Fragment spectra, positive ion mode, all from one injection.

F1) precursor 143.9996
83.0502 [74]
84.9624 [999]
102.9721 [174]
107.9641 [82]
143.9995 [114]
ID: Reads as inorganic or metal-containing ion. This scan alone may not settle the call. Eluted at 1.6 min.

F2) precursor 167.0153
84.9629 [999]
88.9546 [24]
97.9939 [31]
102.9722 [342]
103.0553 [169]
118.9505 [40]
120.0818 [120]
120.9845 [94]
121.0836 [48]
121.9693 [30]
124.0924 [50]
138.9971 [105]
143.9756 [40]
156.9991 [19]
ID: Reads as inorganic or metal-containing ion. Eluted at 1.4 min.

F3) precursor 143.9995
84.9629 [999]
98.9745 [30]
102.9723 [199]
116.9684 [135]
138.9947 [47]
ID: Reads as inorganic or metal-containing ion. Eluted at 1.4 min.

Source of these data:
Instrument: maXis
Run type: pooled QC
Study: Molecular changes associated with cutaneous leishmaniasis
Keywords: Leishmania major, cutaneous leishmaniasis, footpads, cell culture, parasite
